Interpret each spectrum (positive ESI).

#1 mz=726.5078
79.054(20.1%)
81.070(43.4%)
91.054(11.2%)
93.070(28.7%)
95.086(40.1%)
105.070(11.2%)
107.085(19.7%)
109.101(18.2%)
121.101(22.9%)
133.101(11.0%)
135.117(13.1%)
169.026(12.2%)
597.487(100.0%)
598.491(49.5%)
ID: [M+NH4]+ of C40H69O8P; a weak lead is CCC=CCC=CCC=CCCCCCCCC(=O)OC(COC(=O)CCCCCCCC=CCC=CCCCCC)COP(=O)(O)OC or something close to it. Class: Glycerophospholipids. RT = 5.6 min.
Possible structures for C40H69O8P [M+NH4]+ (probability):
- CCC=CCC=CCC=CCCCCCCCC(=O)OC(COC(=O)CCCCCCCC=CCC=CCCCCC)COP(=O)(O)OC: 65%
- CCC=CCC=CCC=CCCCCCCCCCC(=O)OC(COC(=O)CCCCCCCC=CCC=CCCC)COP(=O)(O)OC: 4%
- not listed: 31%
Peaks:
- 79.054 C6H7+
- 81.070 C6H9+
- 91.054 C7H7+
- 93.070 C7H9+
- 95.086 C7H11+
- 105.070 C8H9+
- 107.085 C8H11+
- 109.101 C8H13+
- 121.101 C9H13+
- 133.101 C10H13+
- 135.117 C10H15+
- 169.026 C4H10O5P+

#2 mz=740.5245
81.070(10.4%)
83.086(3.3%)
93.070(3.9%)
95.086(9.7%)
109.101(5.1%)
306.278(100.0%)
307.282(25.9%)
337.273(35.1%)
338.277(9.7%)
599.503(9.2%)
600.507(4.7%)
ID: Ion C41H75NO8P+, likely [M+H]+ of C41H74NO8P; structure open. Class: Glycerophospholipids. RT = 5.6 min.
Possible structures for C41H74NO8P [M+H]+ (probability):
- LNAPE 18:2/N-18:2, CCCCCC=CCC=CCCCCCCCC(=O)NCCOP(=O)(O)OCC(O)COC(=O)CCCCCCCC=CCC=CCCCCC: 30%
- not listed: 70%
Peaks:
- 81.070 C6H9+
- 95.086 C7H11+
- 109.101 C8H13+
- 306.278 C20H36NO+
- 337.273 C21H37O3+
- 599.503 C39H67O4+

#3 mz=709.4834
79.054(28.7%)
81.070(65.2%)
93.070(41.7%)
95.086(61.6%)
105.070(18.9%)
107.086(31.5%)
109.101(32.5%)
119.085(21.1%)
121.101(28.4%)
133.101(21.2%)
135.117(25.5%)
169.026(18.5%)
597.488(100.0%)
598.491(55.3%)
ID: [M+H]+ of C40H69O8P; a weak lead is CCC=CCC=CCC=CCCCCCCCC(=O)OC(COC(=O)CCCCCCCC=CCC=CCCCCC)COP(=O)(O)OC or something close to it. RT = 5.6 min.
Possible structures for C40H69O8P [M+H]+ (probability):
- CCC=CCC=CCC=CCCCCCCCC(=O)OC(COC(=O)CCCCCCCC=CCC=CCCCCC)COP(=O)(O)OC: 55%
- not listed: 45%
Peaks:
- 79.054 C6H7+
- 81.070 C6H9+
- 93.070 C7H9+
- 95.086 C7H11+
- 105.070 C8H9+
- 107.086 C8H11+
- 109.101 C8H13+
- 119.085 C9H11+
- 121.101 C9H13+
- 133.101 C10H13+
- 135.117 C10H15+
- 169.026 C4H10O5P+
- 597.488 C39H65O4+

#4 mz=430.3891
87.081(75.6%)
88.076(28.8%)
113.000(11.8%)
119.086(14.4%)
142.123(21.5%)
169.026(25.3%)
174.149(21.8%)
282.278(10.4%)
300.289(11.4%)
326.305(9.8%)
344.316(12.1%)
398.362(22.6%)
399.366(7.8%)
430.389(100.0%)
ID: Best ion formula, uncertain: C25H52NO4+. RT = 5.6 min.
Peaks:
- 87.081 C5H11O+
- 88.076 C4H10NO+
- 119.086 C9H11+
- 142.123 C8H16NO+
- 174.149 C9H20NO2+
- 282.278 C18H36NO+
- 300.289 C18H38NO2+
- 326.305 C20H40NO2+
- 344.316 C20H42NO3+ (loss of C5H10O)
- 398.362 C24H48NO3+ (loss of CH4O)
- 430.389 C25H52NO4+ precursor

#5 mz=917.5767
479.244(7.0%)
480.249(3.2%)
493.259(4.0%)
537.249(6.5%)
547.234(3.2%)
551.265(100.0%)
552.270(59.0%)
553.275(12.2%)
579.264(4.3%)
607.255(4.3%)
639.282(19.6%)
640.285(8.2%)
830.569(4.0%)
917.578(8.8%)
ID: Best ion formula, uncertain: C56H77N4O7+. RT = 5.6 min.
Possible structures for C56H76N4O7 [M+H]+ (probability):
- C=Cc1c(C)c2cc3nc(c4c5nc(cc6[nH]c(cc1[nH]2)c(C)c6CC)C(C)=C5C(=O)OC4(OC)C(=O)OC)C(CCC(=O)OCC=C(C)CCCC(C)CCCC(C)CCCC(C)C)C3C: 17%
- C=Cc1c2[nH]c(c1C)C=C1N=C(C(=C(O)C(=O)OC)C3=NC(=CC4=NC(=C2)C(C)=C4CC)C(C)=C3C(=O)OC)C(CCC(=O)OCC=C(C)CCCC(C)CCCC(C)CCCC(C)C)C1C: 6%
- not listed: 77%
Peaks:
- 537.249 C32H33N4O4+
- 551.265 C33H35N4O4+
- 552.270 C30H38N3O7+
- 579.264 C34H35N4O5+
- 607.255 C35H35N4O6+
- 639.282 C36H39N4O7+
- 917.578 C56H77N4O7+ precursor

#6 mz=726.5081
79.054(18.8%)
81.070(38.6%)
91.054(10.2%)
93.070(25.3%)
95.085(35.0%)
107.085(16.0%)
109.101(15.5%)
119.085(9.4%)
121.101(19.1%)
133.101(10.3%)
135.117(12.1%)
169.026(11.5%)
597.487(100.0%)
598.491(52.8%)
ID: [M+NH4]+ of C40H69O8P; a weak lead is CCC=CCC=CCC=CCCCCCCCC(=O)OC(COC(=O)CCCCCCCC=CCC=CCCCCC)COP(=O)(O)OC or something close to it. Class: Glycerophospholipids. RT = 5.7 min.
Possible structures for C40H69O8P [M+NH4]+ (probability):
- CCC=CCC=CCC=CCCCCCCCC(=O)OC(COC(=O)CCCCCCCC=CCC=CCCCCC)COP(=O)(O)OC: 65%
- CCC=CCC=CCC=CCCCCCCCCCC(=O)OC(COC(=O)CCCCCCCC=CCC=CCCC)COP(=O)(O)OC: 4%
- not listed: 31%
Peaks:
- 79.054 C6H7+
- 81.070 C6H9+
- 91.054 C7H7+
- 93.070 C7H9+
- 95.085 C7H11+
- 107.085 C8H11+
- 109.101 C8H13+
- 119.085 C9H11+
- 121.101 C9H13+
- 133.101 C10H13+
- 135.117 C10H15+
- 169.026 C4H10O5P+

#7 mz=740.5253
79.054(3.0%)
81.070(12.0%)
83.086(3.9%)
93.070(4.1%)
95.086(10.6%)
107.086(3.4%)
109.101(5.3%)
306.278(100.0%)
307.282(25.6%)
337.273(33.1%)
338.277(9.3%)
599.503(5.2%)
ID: Ion C41H75NO8P+, likely [M+H]+ of C41H74NO8P; structure open. Class: Glycerophospholipids. RT = 5.7 min.
Possible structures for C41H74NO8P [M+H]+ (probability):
- LNAPE 18:2/N-18:2, CCCCCC=CCC=CCCCCCCCC(=O)NCCOP(=O)(O)OCC(O)COC(=O)CCCCCCCC=CCC=CCCCCC: 30%
- not listed: 70%
Peaks:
- 81.070 C6H9+
- 93.070 C7H9+
- 95.086 C7H11+
- 109.101 C8H13+
- 306.278 C20H36NO+
- 337.273 C21H37O3+
- 599.503 C39H67O4+

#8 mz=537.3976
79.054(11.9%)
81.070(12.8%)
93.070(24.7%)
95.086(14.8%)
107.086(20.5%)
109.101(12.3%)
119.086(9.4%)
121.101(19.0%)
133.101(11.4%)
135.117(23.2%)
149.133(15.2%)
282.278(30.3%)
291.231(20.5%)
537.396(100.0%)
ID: Best ion formula, uncertain: C35H53O4+. This ion alone may not settle the call. RT = 5.7 min.
Peaks:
- 79.054 C6H7+
- 81.070 C6H9+
- 93.070 C7H9+
- 95.086 C7H11+
- 107.086 C8H11+
- 109.101 C8H13+
- 119.086 C9H11+
- 121.101 C9H13+
- 133.101 C10H13+
- 135.117 C10H15+
- 149.133 C11H17+
- 291.231 C19H31O2+
- 537.396 C35H53O4+ precursor

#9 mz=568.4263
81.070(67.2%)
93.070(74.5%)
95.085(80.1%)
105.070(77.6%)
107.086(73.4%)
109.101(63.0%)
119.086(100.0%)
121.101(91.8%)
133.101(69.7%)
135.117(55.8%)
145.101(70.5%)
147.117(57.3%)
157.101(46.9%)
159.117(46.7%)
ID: Fragments with one fitting formula: 159.117 C12H15+, 157.101 C12H13+, 147.117 C11H15+, 145.101 C11H13+, 135.117 C10H15+, 133.101 C10H13+, 121.101 C9H13+, 119.086 C9H11+, 109.101 C8H13+, 107.086 C8H11+, 105.070 C8H9+, 95.085 C7H11+, 93.070 C7H9+, 81.070 C6H9+. RT = 5.7 min

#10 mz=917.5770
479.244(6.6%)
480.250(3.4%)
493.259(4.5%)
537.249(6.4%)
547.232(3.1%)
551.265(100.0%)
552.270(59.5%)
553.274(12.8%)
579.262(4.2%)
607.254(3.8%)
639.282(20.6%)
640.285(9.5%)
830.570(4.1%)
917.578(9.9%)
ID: Best ion formula, uncertain: C56H77N4O7+. RT = 5.7 min.
Possible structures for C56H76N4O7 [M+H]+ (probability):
- C=Cc1c(C)c2cc3nc(c4c5nc(cc6[nH]c(cc1[nH]2)c(C)c6CC)C(C)=C5C(=O)OC4(OC)C(=O)OC)C(CCC(=O)OCC=C(C)CCCC(C)CCCC(C)CCCC(C)C)C3C: 17%
- C=Cc1c2[nH]c(c1C)C=C1N=C(C(=C(O)C(=O)OC)C3=NC(=CC4=NC(=C2)C(C)=C4CC)C(C)=C3C(=O)OC)C(CCC(=O)OCC=C(C)CCCC(C)CCCC(C)CCCC(C)C)C1C: 6%
- not listed: 77%
Peaks:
- 537.249 C32H33N4O4+
- 551.265 C33H35N4O4+
- 552.270 C30H38N3O7+
- 579.262 C34H35N4O5+
- 639.282 C36H39N4O7+
- 917.578 C56H77N4O7+ precursor

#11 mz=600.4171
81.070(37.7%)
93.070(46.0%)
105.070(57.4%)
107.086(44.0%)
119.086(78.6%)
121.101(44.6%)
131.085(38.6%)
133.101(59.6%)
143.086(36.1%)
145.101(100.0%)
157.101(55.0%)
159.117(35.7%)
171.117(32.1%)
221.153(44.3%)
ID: Best ion formula, uncertain: C40H55O4+. The selected precursor is its M+1 isotope peak. RT = 5.7 min

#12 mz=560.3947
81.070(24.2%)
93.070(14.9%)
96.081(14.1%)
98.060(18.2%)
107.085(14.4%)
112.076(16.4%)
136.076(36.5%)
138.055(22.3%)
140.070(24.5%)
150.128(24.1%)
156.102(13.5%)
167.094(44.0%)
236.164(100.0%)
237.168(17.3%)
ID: Tentative formulas, best first: C33H54NO6+ (score 0.55, explains 95%). Under C33H54NO6+: fragments: 236.164 C14H22NO2+, 156.102 C8H14NO2+, 150.128 C10H16N+, 107.085 C8H11+, 93.070 C7H9+, 81.070 C6H9+. RT = 5.8 min

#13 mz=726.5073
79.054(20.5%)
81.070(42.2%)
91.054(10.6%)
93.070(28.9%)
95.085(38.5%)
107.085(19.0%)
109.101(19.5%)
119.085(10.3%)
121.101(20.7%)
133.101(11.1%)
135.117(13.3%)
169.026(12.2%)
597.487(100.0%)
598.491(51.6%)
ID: [M+NH4]+ of C40H69O8P; a weak lead is CCC=CCC=CCC=CCCCCCCCC(=O)OC(COC(=O)CCCCCCCC=CCC=CCCCCC)COP(=O)(O)OC or something close to it. Class: Glycerophospholipids. RT = 5.8 min.
Possible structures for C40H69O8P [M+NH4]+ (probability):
- CCC=CCC=CCC=CCCCCCCCC(=O)OC(COC(=O)CCCCCCCC=CCC=CCCCCC)COP(=O)(O)OC: 65%
- CCC=CCC=CCC=CCCCCCCCCCC(=O)OC(COC(=O)CCCCCCCC=CCC=CCCC)COP(=O)(O)OC: 4%
- not listed: 31%
Peaks:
- 79.054 C6H7+
- 81.070 C6H9+
- 91.054 C7H7+
- 93.070 C7H9+
- 95.085 C7H11+
- 107.085 C8H11+
- 109.101 C8H13+
- 119.085 C9H11+
- 121.101 C9H13+
- 133.101 C10H13+
- 135.117 C10H15+
- 169.026 C4H10O5P+

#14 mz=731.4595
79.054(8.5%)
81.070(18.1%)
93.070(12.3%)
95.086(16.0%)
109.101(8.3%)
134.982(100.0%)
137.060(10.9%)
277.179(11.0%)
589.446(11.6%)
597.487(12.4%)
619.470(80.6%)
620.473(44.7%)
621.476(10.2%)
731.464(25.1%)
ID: Fragments with one fitting formula: 109.101 C8H13+, 95.086 C7H11+, 93.070 C7H9+, 81.070 C6H9+, 79.054 C6H7+. RT = 5.8 min

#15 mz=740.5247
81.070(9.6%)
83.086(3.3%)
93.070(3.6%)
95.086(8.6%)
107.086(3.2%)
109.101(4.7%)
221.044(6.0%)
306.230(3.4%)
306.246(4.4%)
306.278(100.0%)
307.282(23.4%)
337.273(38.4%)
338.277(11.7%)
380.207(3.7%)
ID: Ion C41H75NO8P+, likely [M+H]+ of C41H74NO8P; structure open. This scan alone may not settle the call. RT = 5.8 min.
Peaks:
- 81.070 C6H9+
- 95.086 C7H11+
- 109.101 C8H13+
- 221.044 C11H9O5+
- 306.278 C20H36NO+
- 337.273 C21H37O3+

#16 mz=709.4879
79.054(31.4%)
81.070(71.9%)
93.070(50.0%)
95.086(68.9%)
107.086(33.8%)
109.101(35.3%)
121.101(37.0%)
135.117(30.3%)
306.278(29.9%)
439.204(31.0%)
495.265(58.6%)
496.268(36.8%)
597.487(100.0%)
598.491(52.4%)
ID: Fragments with one fitting formula: 135.117 C10H15+, 121.101 C9H13+, 109.101 C8H13+, 107.086 C8H11+, 95.086 C7H11+, 93.070 C7H9+, 81.070 C6H9+, 79.054 C6H7+. RT = 5.8 min

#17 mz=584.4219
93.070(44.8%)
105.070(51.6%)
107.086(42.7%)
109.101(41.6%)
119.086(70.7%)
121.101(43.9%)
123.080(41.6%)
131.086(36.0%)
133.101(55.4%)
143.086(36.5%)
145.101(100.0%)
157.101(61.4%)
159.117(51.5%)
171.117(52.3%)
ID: Fragments with one fitting formula: 171.117 C13H15+, 159.117 C12H15+, 157.101 C12H13+, 145.101 C11H13+, 143.086 C11H11+, 133.101 C10H13+, 131.086 C10H11+, 121.101 C9H13+, 119.086 C9H11+, 109.101 C8H13+, 107.086 C8H11+, 105.070 C8H9+, 93.070 C7H9+. RT = 5.8 min

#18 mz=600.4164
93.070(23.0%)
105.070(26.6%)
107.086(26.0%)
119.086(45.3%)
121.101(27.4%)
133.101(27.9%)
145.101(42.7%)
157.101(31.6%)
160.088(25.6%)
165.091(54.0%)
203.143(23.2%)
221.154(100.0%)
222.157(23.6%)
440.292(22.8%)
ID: Best ion formula, uncertain: C40H55O4+. The selected precursor is its M+1 isotope peak. RT = 5.9 min

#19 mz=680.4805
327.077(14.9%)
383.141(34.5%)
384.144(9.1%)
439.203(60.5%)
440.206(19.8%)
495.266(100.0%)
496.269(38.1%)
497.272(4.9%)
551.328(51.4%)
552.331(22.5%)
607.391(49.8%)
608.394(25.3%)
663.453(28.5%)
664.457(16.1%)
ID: [M+NH4]+ of C42H63O4P, probably Tris(2,4-di-tert-butylphenyl)phosphate, CC(C)(C)c1ccc(OP(=O)(Oc2ccc(C(C)(C)C)cc2C(C)(C)C)Oc2ccc(C(C)(C)C)cc2C(C)(C)C)c(C(C)(C)C)c1. RT = 5.9 min.
Possible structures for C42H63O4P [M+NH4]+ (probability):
- Tris(2,4-di-tert-butylphenyl)phosphate, CC(C)(C)c1ccc(OP(=O)(Oc2ccc(C(C)(C)C)cc2C(C)(C)C)Oc2ccc(C(C)(C)C)cc2C(C)(C)C)c(C(C)(C)C)c1: 86%
- not listed: 14%
Peaks:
- 327.077 C18H16O4P+
- 383.141 C22H24O4P+
- 439.203 C26H32O4P+
- 495.266 C30H40O4P+
- 551.328 C34H48O4P+
- 607.391 C38H56O4P+ (loss of C4H11N)
- 663.453 C42H64O4P+ (loss of NH3)
- 664.457 C42H65O4P+•

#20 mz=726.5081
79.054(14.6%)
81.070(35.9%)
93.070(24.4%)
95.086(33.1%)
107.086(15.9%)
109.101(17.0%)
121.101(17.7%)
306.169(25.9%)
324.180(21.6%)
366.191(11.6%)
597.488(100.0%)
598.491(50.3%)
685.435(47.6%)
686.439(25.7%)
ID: Best ion formula, uncertain: C40H73NO8P+. RT = 5.9 min.
Possible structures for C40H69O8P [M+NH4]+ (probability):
- CCC=CCC=CCC=CCCCCCCCC(=O)OC(COC(=O)CCCCCCCC=CCC=CCCCCC)COP(=O)(O)OC: 30%
- not listed: 70%
Peaks:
- 79.054 C6H7+
- 81.070 C6H9+
- 93.070 C7H9+
- 95.086 C7H11+
- 107.086 C8H11+
- 109.101 C8H13+
- 121.101 C9H13+
- 306.169 C17H24NO4+
- 324.180 C17H26NO5+

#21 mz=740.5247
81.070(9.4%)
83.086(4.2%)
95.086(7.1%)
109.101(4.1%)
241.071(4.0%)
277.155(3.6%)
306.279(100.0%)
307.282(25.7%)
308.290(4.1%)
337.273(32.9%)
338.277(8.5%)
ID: Ion C41H75NO8P+, likely [M+H]+ of C41H74NO8P; structure open. Class: Glycerophospholipids. This scan alone may not settle the call. RT = 5.9 min.
Peaks:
- 81.070 C6H9+
- 83.086 C6H11+
- 95.086 C7H11+
- 109.101 C8H13+
- 306.279 C20H36NO+
- 337.273 C21H37O3+

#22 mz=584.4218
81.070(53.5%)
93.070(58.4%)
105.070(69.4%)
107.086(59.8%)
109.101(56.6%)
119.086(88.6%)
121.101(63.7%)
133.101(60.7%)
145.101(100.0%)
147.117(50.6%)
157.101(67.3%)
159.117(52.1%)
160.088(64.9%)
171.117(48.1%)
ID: Fragments with one fitting formula: 171.117 C13H15+, 159.117 C12H15+, 157.101 C12H13+, 147.117 C11H15+, 145.101 C11H13+, 133.101 C10H13+, 121.101 C9H13+, 119.086 C9H11+, 109.101 C8H13+, 107.086 C8H11+, 105.070 C8H9+, 93.070 C7H9+, 81.070 C6H9+. RT = 5.9 min

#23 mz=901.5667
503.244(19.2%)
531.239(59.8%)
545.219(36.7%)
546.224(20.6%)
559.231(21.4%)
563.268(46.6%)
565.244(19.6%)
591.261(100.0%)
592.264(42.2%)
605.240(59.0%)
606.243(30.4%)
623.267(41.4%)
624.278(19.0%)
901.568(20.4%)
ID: No annotation. RT = 5.9 min

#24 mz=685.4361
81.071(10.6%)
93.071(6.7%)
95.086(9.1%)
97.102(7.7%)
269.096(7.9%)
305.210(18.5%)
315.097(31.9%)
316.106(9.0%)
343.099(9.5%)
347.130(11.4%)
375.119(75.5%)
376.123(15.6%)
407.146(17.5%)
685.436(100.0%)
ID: The ion is C42H63NaO4P+. This ion alone may not settle the call. RT = 6.0 min

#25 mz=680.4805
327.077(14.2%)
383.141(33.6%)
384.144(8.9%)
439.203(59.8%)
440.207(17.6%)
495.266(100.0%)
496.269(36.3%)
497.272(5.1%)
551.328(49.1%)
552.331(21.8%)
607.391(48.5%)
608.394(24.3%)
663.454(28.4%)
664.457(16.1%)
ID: [M+NH4]+ of C42H63O4P, probably Tris(2,4-di-tert-butylphenyl)phosphate, CC(C)(C)c1ccc(OP(=O)(Oc2ccc(C(C)(C)C)cc2C(C)(C)C)Oc2ccc(C(C)(C)C)cc2C(C)(C)C)c(C(C)(C)C)c1. RT = 6.0 min.
Possible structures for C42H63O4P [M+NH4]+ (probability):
- Tris(2,4-di-tert-butylphenyl)phosphate, CC(C)(C)c1ccc(OP(=O)(Oc2ccc(C(C)(C)C)cc2C(C)(C)C)Oc2ccc(C(C)(C)C)cc2C(C)(C)C)c(C(C)(C)C)c1: 86%
- not listed: 14%
Peaks:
- 327.077 C18H16O4P+
- 383.141 C22H24O4P+
- 439.203 C26H32O4P+
- 495.266 C30H40O4P+
- 551.328 C34H48O4P+
- 607.391 C38H56O4P+ (loss of C4H11N)
- 608.394 C38H57O4P+•
- 663.454 C42H64O4P+ (loss of NH3)
- 664.457 C42H65O4P+•

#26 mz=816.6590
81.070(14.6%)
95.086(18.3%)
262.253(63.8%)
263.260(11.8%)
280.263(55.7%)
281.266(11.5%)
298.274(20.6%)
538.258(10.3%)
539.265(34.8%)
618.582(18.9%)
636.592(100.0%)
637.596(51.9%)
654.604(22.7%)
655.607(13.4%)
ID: Ion C46H90NO10+, likely [M+H]+ of C46H89NO10; structure open. RT = 6.0 min.
Peaks:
- 81.070 C6H9+
- 95.086 C7H11+
- 262.253 C18H32N+
- 280.263 C18H34NO+
- 298.274 C18H36NO2+
- 618.582 C40H76NO3+
- 636.592 C40H78NO4+
- 637.596 C44H77O2+
- 654.604 C40H80NO5+
- 655.607 C44H79O3+

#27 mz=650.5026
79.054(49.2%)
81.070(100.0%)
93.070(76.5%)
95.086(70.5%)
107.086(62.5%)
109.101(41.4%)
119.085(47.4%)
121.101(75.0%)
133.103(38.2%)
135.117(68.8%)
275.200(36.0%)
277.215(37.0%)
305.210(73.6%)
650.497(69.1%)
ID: Fragments with one fitting formula: 135.117 C10H15+, 121.101 C9H13+, 119.085 C9H11+, 109.101 C8H13+, 107.086 C8H11+, 95.086 C7H11+, 93.070 C7H9+, 81.070 C6H9+, 79.054 C6H7+. RT = 6.0 min

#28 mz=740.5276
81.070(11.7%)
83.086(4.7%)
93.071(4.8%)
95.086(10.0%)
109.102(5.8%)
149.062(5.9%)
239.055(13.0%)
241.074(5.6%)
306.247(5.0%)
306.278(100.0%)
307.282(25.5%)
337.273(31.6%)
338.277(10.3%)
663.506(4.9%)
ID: Ion C41H75NO8P+, likely [M+H]+ of C41H74NO8P; structure open. Class: Glycerophospholipids. RT = 6.0 min.
Possible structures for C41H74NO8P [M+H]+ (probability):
- LNAPE 18:2/N-18:2, CCCCCC=CCC=CCCCCCCCC(=O)NCCOP(=O)(O)OCC(O)COC(=O)CCCCCCCC=CCC=CCCCCC: 30%
- not listed: 70%
Peaks:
- 81.070 C6H9+
- 83.086 C6H11+
- 93.071 C7H9+
- 95.086 C7H11+
- 109.102 C8H13+
- 306.278 C20H36NO+
- 337.273 C21H37O3+

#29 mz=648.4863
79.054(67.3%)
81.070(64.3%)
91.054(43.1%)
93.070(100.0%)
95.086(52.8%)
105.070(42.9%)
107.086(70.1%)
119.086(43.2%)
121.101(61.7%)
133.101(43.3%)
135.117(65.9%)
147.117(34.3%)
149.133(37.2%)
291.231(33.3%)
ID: Fragments with one fitting formula: 149.133 C11H17+, 147.117 C11H15+, 135.117 C10H15+, 133.101 C10H13+, 121.101 C9H13+, 119.086 C9H11+, 107.086 C8H11+, 105.070 C8H9+, 95.086 C7H11+, 93.070 C7H9+, 91.054 C7H7+, 81.070 C6H9+, 79.054 C6H7+. Tentative formulas, best first: C38H66NO7+ (score 0.22, explains 100%); C35H70NO7S+ (score 0.10, explains 100%). RT = 6.0 min

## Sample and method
Sample origin: Zea mays with Bacillus subtilis
MS platform: Q-Exactive
Study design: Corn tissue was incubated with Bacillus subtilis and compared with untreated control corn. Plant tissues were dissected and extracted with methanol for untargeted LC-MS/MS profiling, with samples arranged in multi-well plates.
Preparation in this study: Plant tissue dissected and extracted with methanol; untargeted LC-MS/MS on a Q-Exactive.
Extract: methanol
Material: corn plant tissue
Treatment: Bacillus subtilis inoculation
Data set: Corn-Bacillus Interaction V
Repository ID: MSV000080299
